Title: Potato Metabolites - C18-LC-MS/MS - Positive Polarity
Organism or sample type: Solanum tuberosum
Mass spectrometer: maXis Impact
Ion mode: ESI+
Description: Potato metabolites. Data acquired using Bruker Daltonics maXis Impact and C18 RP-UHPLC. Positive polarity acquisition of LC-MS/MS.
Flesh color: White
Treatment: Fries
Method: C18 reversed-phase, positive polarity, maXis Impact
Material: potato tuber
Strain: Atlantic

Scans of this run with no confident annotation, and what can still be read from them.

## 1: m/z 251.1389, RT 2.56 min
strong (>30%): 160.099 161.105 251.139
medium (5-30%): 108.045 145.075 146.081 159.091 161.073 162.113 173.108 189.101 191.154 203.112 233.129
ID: Precursor loses H2O to 233.129. Ion C13H19N2O3+, likely [M+H]+ of C13H18N2O3; structure open. Confidence 0.82.

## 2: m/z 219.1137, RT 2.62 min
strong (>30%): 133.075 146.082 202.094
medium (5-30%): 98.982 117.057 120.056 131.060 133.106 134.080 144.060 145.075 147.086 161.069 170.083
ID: Ion formula probably C12H15N2O2+.

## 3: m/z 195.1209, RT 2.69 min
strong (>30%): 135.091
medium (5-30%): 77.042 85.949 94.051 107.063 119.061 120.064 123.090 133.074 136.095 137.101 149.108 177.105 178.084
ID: By mass alone: 120.064 C4H10NO3+.

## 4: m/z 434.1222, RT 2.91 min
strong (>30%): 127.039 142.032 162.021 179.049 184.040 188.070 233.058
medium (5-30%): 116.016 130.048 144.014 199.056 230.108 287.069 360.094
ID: Ion C16H24N3O9S+, likely [M+H]+ of C16H23N3O9S; structure open. Likely class: Carboxylic acids and derivatives. This scan alone may not settle the call. Confidence 0.78.

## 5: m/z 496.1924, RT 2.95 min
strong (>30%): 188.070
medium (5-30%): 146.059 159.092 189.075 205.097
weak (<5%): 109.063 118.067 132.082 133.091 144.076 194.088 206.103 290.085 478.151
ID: Ion C22H30N3O10+, likely [M+H]+ of C22H29N3O10; structure open. Likely class: Carboxylic acids and derivatives. Confidence 0.82.

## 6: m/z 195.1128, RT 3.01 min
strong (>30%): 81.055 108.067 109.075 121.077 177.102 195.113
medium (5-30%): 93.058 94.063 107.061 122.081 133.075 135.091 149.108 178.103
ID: Precursor loses H2O to 177.102, CH2O2 to 149.108, C2H4O2 to 135.091. Ion C10H15N2O2+, likely [M+H]+ of C10H14N2O2; structure open.

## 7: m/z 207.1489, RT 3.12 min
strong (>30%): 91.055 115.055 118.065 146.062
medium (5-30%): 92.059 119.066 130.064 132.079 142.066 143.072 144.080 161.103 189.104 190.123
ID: Precursor loses NH3 to 190.123. Ion C12H19N2O+, likely [M+H]+ of C12H18N2O; structure open. This scan alone may not settle the call. Confidence 0.81.
Candidates for C12H18N2O [M+H]+, with the chance of each: 11% Pivhydrazine, CC(C)(C)C(=O)NNCc1ccccc1 | 89% other

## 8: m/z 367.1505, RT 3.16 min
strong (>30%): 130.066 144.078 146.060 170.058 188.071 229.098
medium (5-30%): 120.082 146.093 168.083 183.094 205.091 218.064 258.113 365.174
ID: Tentatively 1-beta-D-Glucopyranosyl-L-tryptophan, NC(Cc1cn(C2OC(CO)C(O)C(O)C2O)c2ccccc12)C(=O)O (C17H22N2O7, [M+H]+). Confidence 0.50.
Candidates for C17H22N2O7 [M+H]+, with the chance of each: 50% 1-beta-D-Glucopyranosyl-L-tryptophan, NC(Cc1cn(C2OC(CO)C(O)C(O)C2O)c2ccccc12)C(=O)O | 6% O=C(O)C(Cc1c[nH]c2ccccc12)NC1OC(CO)C(O)C(O)C1O | 5% Tryptophan 2-C-mannoside, NC(Cc1c(C2OC(CO)C(O)C(O)C2O)[nH]c2ccccc12)C(=O)O | 5% NC(Cc1c[nH]c2ccccc12)C(=O)OC1C(O)OC(CO)C(O)C1O | 34% other

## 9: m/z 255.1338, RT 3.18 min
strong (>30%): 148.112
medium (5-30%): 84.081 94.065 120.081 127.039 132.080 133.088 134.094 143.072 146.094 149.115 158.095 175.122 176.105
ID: Ion C12H19N2O4+, likely [M+H]+ of C12H18N2O4; structure open. Confidence 0.88.
Candidates for C12H18N2O4 [M+H]+, with the chance of each: 30% pyrraline, NC(CCCCn1c(C=O)ccc1CO)C(=O)O | 70% other

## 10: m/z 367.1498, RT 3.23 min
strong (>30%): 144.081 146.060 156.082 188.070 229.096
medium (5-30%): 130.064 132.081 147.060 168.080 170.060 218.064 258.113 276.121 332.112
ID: Precursor loses H2O + NH3 to 332.112. [M+H]+ of C17H22N2O7, probably 1-beta-D-Glucopyranosyl-L-tryptophan, NC(Cc1cn(C2OC(CO)C(O)C(O)C2O)c2ccccc12)C(=O)O. Likely class: Nucleoside and nucleotide analogues. Confidence 0.70.
Candidates for C17H22N2O7 [M+H]+, with the chance of each: 70% 1-beta-D-Glucopyranosyl-L-tryptophan, NC(Cc1cn(C2OC(CO)C(O)C(O)C2O)c2ccccc12)C(=O)O | 9% Tryptophan 2-C-mannoside, NC(Cc1c(C2OC(CO)C(O)C(O)C2O)[nH]c2ccccc12)C(=O)O | 21% other

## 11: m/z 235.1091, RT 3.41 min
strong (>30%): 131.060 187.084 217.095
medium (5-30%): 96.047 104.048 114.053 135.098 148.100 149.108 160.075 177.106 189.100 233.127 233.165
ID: Precursor loses C3H2O3 to 149.108. The ion is C12H15N2O3+. This scan alone may not settle the call.

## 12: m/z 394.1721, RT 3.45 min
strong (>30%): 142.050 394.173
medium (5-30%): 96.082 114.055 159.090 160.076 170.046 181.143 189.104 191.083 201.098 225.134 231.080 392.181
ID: Ion formula probably C17H24N5O6+. Confidence 0.58.

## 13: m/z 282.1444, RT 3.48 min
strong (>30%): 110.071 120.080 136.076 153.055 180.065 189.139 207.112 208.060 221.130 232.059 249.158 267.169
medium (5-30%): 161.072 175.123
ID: Precursor loses C2H5NO2 to 207.112. By mass alone: 120.080 C8H10N+. Often a marker: 120.080 (phenylalanine immonium); isomers are possible. Candidate ion formulas, none certain: C13H20N3O4+ (69% of fragment height).

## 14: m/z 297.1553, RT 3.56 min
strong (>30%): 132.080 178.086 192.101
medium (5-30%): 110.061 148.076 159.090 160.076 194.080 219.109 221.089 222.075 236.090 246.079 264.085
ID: Precursor loses C6H6 to 219.109. By mass alone: 132.080 C9H10N+, 110.061 C6H8NO+. Candidate ion formulas, none certain: C13H21N4O4+ (80% of fragment height).

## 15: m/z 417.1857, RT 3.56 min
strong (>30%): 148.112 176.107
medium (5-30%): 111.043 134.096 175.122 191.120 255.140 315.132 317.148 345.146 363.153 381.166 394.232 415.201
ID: Precursor loses 2 H2O to 381.166, 3 H2O to 363.153. By mass alone: 148.112 C10H14N+, 134.096 C9H12N+.

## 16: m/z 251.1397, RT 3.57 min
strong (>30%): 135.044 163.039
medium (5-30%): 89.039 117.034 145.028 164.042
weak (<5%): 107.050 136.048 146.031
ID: [M+H]+ of C13H18N2O3, probably Caffeoyl putrescin, NCCCCNC(=O)C=Cc1ccc(O)c(O)c1. Likely class: Cinnamic acids and derivatives. Confidence 0.88.
Candidates for C13H18N2O3 [M+H]+, with the chance of each: 88% Caffeoyl putrescin, NCCCCNC(=O)C=Cc1ccc(O)c(O)c1 | 12% other

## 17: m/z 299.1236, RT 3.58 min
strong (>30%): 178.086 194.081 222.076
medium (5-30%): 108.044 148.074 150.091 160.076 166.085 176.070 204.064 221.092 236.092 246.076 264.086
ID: Precursor loses H2O + NH3 to 264.086. Ion formula probably C13H19N2O6+. Confidence 0.81.

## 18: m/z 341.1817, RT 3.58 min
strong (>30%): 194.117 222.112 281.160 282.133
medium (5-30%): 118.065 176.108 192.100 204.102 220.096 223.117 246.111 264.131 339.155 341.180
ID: Precursor loses C2H4O2 to 281.160. By mass alone: 118.065 C8H8N+. Candidate ion formulas, none certain: C15H25N4O5+ (85% of fragment height). The first would be C15H24N4O5 as [M+H]+.

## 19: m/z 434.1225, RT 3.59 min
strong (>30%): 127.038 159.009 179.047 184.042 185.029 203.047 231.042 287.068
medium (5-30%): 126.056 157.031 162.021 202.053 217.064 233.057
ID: Precursor loses C8H13NO5 to 231.042. Ion C16H24N3O9S+, likely [M+H]+ of C16H23N3O9S; structure open. Likely class: Carboxylic acids and derivatives. Confidence 0.75.

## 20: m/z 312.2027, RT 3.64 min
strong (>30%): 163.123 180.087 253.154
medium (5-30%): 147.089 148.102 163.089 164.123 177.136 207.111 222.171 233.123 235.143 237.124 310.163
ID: Not annotated.

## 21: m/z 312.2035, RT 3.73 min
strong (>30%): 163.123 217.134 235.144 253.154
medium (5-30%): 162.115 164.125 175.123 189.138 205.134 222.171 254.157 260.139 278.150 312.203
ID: Ion formula probably C14H26N5O3+. Confidence 0.59.

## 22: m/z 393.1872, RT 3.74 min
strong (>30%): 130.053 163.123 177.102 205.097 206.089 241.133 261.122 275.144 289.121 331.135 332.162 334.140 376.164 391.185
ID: No annotation.

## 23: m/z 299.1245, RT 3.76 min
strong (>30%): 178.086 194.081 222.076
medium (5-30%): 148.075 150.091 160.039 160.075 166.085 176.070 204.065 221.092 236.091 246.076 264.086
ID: Precursor loses H2O + NH3 to 264.086. Ion formula probably C13H19N2O6+. Confidence 0.81.

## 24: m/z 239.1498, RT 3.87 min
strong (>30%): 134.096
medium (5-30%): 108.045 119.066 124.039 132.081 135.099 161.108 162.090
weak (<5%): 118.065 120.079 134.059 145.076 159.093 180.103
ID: Ion formula probably C11H19N4O2+. This spectrum alone may not be enough to confirm it. Confidence 0.54.

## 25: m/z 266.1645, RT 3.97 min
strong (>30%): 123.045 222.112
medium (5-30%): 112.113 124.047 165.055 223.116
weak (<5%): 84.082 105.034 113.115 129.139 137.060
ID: By mass alone: 112.113 C7H14N+.

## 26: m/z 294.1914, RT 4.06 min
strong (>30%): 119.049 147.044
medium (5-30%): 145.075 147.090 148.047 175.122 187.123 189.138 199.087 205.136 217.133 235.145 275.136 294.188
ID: Ion C14H24N5O2+, likely [M+H]+ of C14H23N5O2; structure open. Confidence 0.89.

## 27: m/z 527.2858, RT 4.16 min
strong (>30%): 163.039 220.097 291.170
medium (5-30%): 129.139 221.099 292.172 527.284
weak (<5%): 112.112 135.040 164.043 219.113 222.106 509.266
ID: Tentatively O=C(C=Cc1ccc(O)c(O)c1)NCCCNCCCCNCCCNC(=O)C=Cc1ccc(O)c(O)c1 (C28H38N4O6, [M+H]+). Likely class: Cinnamic acids and derivatives. Confidence 0.64.
Candidates for C28H38N4O6 [M+H]+, with the chance of each: 64% O=C(C=Cc1ccc(O)c(O)c1)NCCCNCCCCNCCCNC(=O)C=Cc1ccc(O)c(O)c1 | 4% NCCCNCCCCN(CCCNC(=O)C=Cc1ccc(O)c(O)c1)C(=O)C=Cc1ccc(O)c(O)c1 | 4% NCCCN(CCCCN(CCCN)C(=O)C=Cc1ccc(O)c(O)c1)C(=O)C=Cc1ccc(O)c(O)c1 | 28% other

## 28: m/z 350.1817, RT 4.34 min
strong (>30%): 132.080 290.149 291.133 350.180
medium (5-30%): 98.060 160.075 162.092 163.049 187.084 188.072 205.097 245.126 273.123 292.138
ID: Ion C16H24N5O4+, likely [M+H]+ of C16H23N5O4; structure open. Confidence 0.76.

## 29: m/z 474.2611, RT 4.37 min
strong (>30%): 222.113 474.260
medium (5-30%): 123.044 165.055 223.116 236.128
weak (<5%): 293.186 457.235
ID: [M+H]+ of C25H35N3O6, probably Di-dihydrocaffeoyl spermidine, O=C(CCc1ccc(O)c(O)c1)NCCCCNCCCNC(=O)CCc1ccc(O)c(O)c1. Likely class: Phenols. Confidence 0.81.
Candidates for C25H35N3O6 [M+H]+, with the chance of each: 81% Di-dihydrocaffeoyl spermidine, O=C(CCc1ccc(O)c(O)c1)NCCCCNCCCNC(=O)CCc1ccc(O)c(O)c1 | 6% NCCCCN(CCCNC(=O)CCc1ccc(O)c(O)c1)C(=O)CCc1ccc(O)c(O)c1 | 3% NCCCNCCCCN(C(=O)CCc1ccc(O)c(O)c1)C(=O)CCc1ccc(O)c(O)c1 | 3% NCCCN(CCCCNC(=O)CCc1ccc(O)c(O)c1)C(=O)CCc1ccc(O)c(O)c1 | 7% other
